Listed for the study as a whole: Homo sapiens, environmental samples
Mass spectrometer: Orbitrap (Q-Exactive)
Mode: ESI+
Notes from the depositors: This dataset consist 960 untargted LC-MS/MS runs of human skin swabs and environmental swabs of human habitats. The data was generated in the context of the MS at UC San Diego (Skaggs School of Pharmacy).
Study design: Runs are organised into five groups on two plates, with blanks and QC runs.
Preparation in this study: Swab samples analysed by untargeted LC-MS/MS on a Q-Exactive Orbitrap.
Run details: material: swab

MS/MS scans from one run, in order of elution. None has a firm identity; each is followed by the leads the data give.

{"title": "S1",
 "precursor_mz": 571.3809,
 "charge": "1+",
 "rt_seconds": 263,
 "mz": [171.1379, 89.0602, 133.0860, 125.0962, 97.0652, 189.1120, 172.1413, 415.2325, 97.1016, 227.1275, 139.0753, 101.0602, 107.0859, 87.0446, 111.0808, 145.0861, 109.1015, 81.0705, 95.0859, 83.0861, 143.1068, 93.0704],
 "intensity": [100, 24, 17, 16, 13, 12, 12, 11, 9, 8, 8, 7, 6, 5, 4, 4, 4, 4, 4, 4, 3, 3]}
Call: Fragments with one fitting formula: 133.0860 C6H13O3+, 125.0962 C8H13O+, 107.0859 C8H11+, 101.0602 C5H9O2+, 97.1016 C7H13+, 97.0652 C6H9O+, 89.0602 C4H9O2+.

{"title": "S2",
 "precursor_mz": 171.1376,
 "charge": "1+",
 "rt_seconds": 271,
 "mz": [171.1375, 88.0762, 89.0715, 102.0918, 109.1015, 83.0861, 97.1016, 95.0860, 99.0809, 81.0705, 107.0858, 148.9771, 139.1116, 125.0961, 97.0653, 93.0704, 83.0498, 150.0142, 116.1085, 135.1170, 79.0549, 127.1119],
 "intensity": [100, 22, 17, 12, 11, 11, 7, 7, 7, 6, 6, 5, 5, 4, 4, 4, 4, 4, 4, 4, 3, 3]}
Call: Likely formula C10H18O2 ([M+H]+, ion C10H19O2+).
Fragment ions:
  79.0549 = C6H7+ (loss of C4H12O2)
  81.0705 = C6H9+ (loss of C4H10O2)
  83.0498 = C5H7O+ (loss of C5H12O)
  83.0861 = C6H11+ (loss of C4H8O2)
  93.0704 = C7H9+ (loss of C3H10O2)
  95.0860 = C7H11+ (loss of C3H8O2)
  97.0653 = C6H9O+ (loss of C4H10O)
  97.1016 = C7H13+ (loss of C3H6O2)
  99.0809 = C6H11O+ (loss of C4H8O)
  107.0858 = C8H11+ (loss of C2H8O2)
  109.1015 = C8H13+ (loss of C2H6O2)
  125.0961 = C8H13O+ (loss of C2H6O)
  127.1119 = C8H15O+ (loss of C2H4O)
  135.1170 = C10H15+ (loss of 2 H2O)
  139.1116 = C9H15O+ (loss of CH4O)
  171.1375 = precursor

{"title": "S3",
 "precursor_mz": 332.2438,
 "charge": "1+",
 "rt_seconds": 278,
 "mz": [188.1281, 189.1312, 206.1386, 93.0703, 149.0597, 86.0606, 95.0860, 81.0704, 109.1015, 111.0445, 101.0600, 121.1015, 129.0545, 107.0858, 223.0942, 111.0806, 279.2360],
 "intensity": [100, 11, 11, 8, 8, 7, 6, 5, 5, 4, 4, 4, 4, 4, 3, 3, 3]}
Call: Ion formula probably C17H34NO5+. Another ion of the same compound would help confirm this.
Fragment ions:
  81.0704 = C6H9+
  86.0606 = C4H8NO+
  93.0703 = C7H9+
  95.0860 = C7H11+
  101.0600 = C5H9O2+
  109.1015 = C8H13+
  111.0445 = C6H7O2+
  149.0597 = C9H9O2+
  188.1281 = C9H18NO3+
  206.1386 = C9H20NO4+

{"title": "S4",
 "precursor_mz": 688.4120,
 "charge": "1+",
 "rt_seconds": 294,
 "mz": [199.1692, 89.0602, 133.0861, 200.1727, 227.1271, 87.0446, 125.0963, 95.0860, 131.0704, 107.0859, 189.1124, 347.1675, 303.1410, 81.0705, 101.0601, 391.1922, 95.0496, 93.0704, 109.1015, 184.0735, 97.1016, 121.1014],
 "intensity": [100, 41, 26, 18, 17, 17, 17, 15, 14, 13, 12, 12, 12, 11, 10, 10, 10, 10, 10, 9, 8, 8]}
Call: Fragments with one fitting formula: 133.0861 C6H13O3+, 131.0704 C6H11O3+, 125.0963 C8H13O+, 121.1014 C9H13+, 109.1015 C8H13+, 107.0859 C8H11+, 101.0601 C5H9O2+, 97.1016 C7H13+, 95.0860 C7H11+, 95.0496 C6H7O+, 93.0704 C7H9+, 89.0602 C4H9O2+, 87.0446 C4H7O2+, 81.0705 C6H9+.

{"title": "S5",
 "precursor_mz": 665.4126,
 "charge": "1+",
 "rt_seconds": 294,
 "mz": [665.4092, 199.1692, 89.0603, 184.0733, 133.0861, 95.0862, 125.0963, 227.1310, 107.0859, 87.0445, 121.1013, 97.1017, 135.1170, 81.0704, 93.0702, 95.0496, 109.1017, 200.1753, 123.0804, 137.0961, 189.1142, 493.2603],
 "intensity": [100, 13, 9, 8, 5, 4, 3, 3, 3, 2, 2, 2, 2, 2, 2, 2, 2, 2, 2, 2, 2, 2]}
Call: Fragments with one fitting formula: 137.0961 C9H13O+, 135.1170 C10H15+, 133.0861 C6H13O3+, 125.0963 C8H13O+, 123.0804 C8H11O+, 121.1013 C9H13+, 109.1017 C8H13+, 107.0859 C8H11+, 97.1017 C7H13+, 95.0862 C7H11+, 95.0496 C6H7O+, 93.0702 C7H9+, 89.0603 C4H9O2+, 87.0445 C4H7O2+, 81.0704 C6H9+.

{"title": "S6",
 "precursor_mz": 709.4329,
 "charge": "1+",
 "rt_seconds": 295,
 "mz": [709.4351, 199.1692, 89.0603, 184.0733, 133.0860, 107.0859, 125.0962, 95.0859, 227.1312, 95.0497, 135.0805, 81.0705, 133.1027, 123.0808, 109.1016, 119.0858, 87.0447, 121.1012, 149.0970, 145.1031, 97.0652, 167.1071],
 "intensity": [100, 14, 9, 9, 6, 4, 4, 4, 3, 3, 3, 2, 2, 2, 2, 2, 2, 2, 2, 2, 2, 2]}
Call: Fragments with one fitting formula: 149.0970 C10H13O+, 135.0805 C9H11O+, 133.0860 C6H13O3+, 125.0962 C8H13O+, 123.0808 C8H11O+, 121.1012 C9H13+, 119.0858 C9H11+, 109.1016 C8H13+, 107.0859 C8H11+, 97.0652 C6H9O+, 95.0859 C7H11+, 95.0497 C6H7O+, 89.0603 C4H9O2+, 87.0447 C4H7O2+, 81.0705 C6H9+.

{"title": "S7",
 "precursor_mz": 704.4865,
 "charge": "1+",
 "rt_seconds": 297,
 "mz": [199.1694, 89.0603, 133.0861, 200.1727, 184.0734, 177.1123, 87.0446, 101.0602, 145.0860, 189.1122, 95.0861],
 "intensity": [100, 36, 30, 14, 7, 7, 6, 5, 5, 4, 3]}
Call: Tentative formulas, best first: C37H71NO9P+ 0.71; C39H66N3O8+ 0.08. If C37H71NO9P+: peaks explained: 199.1694 C12H23O2+, 184.0734 C5H15NO4P+, 145.0860 C7H13O3+, 101.0602 C5H9O2+, 87.0446 C4H7O2+.

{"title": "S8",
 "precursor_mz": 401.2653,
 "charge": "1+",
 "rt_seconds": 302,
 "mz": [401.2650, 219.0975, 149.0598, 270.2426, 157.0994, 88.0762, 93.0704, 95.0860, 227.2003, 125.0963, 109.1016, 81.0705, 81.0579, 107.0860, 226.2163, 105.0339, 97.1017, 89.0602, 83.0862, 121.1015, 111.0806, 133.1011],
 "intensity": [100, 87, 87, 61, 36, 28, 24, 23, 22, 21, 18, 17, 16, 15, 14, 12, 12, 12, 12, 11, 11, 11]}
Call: Fragments with one fitting formula: 133.1011 C10H13+, 125.0963 C8H13O+, 121.1015 C9H13+, 111.0806 C7H11O+, 109.1016 C8H13+, 107.0860 C8H11+, 97.1017 C7H13+, 95.0860 C7H11+, 93.0704 C7H9+, 89.0602 C4H9O2+, 88.0762 C4H10NO+, 83.0862 C6H11+, 81.0705 C6H9+.

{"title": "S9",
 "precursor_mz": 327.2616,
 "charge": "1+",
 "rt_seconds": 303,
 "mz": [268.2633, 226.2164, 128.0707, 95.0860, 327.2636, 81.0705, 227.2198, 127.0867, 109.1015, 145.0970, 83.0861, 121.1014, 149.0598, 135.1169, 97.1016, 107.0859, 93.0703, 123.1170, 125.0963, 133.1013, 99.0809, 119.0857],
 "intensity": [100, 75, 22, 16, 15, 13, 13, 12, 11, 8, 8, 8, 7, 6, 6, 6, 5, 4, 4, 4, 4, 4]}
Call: Fragments with one fitting formula: 127.0867 C6H11N2O+, 121.1014 C9H13+, 109.1015 C8H13+, 107.0859 C8H11+, 97.1016 C7H13+, 95.0860 C7H11+, 93.0703 C7H9+, 83.0861 C6H11+, 81.0705 C6H9+.

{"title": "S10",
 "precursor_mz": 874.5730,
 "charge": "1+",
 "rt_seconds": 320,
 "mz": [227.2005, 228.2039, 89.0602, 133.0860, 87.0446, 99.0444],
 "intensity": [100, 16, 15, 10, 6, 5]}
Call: Ion formula probably C42H84NO17+.
Fragment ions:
  87.0446 = C4H7O2+
  89.0602 = C4H9O2+
  99.0444 = C5H7O2+
  133.0860 = C6H13O3+
  227.2005 = C14H27O2+

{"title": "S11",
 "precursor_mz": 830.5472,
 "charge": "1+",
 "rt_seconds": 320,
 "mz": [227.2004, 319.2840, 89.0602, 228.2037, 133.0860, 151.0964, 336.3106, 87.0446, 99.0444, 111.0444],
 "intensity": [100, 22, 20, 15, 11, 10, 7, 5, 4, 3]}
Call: Ion formula probably C40H80NO16+.
Fragment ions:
  87.0446 = C4H7O2+
  89.0602 = C4H9O2+
  99.0444 = C5H7O2+
  133.0860 = C6H13O3+
  151.0964 = C6H15O4+
  227.2004 = C14H27O2+
  319.2840 = C18H39O4+

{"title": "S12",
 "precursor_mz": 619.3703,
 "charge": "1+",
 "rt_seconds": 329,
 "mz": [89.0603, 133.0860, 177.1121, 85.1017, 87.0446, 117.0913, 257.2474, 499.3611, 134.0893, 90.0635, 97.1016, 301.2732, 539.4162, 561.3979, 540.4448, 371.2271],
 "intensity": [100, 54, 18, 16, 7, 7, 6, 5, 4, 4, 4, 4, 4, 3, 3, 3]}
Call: [M+H]+ of C28H58O12S; a weak lead is CCCCCCCCCCCCOCCOCCOCCOCCOCCOCCOCCOCCOS(=O)(=O)O or something close to it. Class: Organic sulfuric acids and derivatives.
Fragment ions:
  85.1017 = C6H13+
  87.0446 = C4H7O2+
  89.0603 = C4H9O2+
  97.1016 = C7H13+
  117.0913 = C6H13O2+
  133.0860 = C6H13O3+
  177.1121 = C8H17O4+
  257.2474 = C16H33O2+
Candidates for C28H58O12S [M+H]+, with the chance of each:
  CCCCCCCCCCCCOCCOCCOCCOCCOCCOCCOCCOCCOS(=O)(=O)O, p=60%
  not listed, p=40%

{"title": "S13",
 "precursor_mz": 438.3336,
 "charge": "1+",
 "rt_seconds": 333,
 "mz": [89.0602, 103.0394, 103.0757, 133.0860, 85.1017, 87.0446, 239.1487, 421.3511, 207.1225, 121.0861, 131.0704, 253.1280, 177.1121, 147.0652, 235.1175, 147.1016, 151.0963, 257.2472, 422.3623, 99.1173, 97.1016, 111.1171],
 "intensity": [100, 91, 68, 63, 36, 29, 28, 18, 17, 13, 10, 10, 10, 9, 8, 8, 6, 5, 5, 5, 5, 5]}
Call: Tentative formulas, best first: C22H49NO5P+ 0.08. Fragments with one fitting formula: 147.1016 C7H15O3+, 133.0860 C6H13O3+, 131.0704 C6H11O3+, 121.0861 C5H13O3+, 103.0757 C5H11O2+, 103.0394 C4H7O3+, 99.1173 C7H15+, 89.0602 C4H9O2+, 87.0446 C4H7O2+, 85.1017 C6H13+.

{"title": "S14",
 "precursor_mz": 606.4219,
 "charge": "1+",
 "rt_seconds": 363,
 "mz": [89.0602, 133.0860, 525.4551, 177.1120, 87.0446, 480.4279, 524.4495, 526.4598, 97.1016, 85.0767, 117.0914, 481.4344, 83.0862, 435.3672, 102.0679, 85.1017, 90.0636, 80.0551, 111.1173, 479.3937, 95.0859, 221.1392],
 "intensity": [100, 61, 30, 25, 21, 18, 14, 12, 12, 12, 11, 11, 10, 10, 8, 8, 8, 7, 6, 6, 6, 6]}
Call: Fragments with one fitting formula: 133.0860 C6H13O3+, 117.0914 C6H13O2+, 111.1173 C8H15+, 97.1016 C7H13+, 95.0859 C7H11+, 89.0602 C4H9O2+, 87.0446 C4H7O2+, 85.1017 C6H13+, 85.0767 C4H9N2+, 83.0862 C6H11+.

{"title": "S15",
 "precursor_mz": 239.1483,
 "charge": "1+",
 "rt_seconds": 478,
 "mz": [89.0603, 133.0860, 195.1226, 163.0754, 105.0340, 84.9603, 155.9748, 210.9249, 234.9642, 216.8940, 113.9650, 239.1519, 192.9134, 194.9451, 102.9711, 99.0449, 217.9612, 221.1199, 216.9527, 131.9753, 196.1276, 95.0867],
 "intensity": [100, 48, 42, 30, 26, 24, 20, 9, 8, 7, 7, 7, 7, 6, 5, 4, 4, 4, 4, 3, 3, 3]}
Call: Ion formula probably C10H23O6+.
Fragment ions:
  89.0603 = C4H9O2+
  105.0340 = C7H5O+
  133.0860 = C6H13O3+
  195.1226 = C8H19O5+ (loss of C2H4O)
  239.1519 = precursor
Candidates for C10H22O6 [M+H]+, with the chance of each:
  pentaethylene glycol, OCCOCCOCCOCCOCCO, p=43%
  not listed, p=57%

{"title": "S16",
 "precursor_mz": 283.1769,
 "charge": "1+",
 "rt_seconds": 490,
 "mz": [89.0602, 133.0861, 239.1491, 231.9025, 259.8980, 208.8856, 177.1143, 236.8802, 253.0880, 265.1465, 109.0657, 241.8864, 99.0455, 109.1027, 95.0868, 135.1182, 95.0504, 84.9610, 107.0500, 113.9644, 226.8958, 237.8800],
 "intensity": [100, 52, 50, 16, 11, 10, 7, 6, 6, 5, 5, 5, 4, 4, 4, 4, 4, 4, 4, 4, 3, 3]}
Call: Ion formula probably C13H23N4O3+. The call may need more than this one scan.
Fragment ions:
  109.0657 = C7H9O+

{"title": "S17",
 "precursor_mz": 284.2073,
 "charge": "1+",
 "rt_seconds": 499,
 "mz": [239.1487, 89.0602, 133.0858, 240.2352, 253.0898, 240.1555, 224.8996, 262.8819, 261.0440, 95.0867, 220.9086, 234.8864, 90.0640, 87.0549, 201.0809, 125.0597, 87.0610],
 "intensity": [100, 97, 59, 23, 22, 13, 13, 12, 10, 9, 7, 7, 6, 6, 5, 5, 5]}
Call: Likely formula C12H26O6 ([M+NH4]+, ion C12H30NO6+). This scan alone may not settle the call.
Fragment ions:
  89.0602 = C4H9O2+
  125.0597 = C7H9O2+
  133.0858 = C6H13O3+
  239.1487 = C10H23O6+ (loss of C2H7N)
Candidates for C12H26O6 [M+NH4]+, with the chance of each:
  3,6,9,12,15-Pentaoxaheptadecan-1-ol, CCOCCOCCOCCOCCOCCO, p=49%
  not listed, p=51%
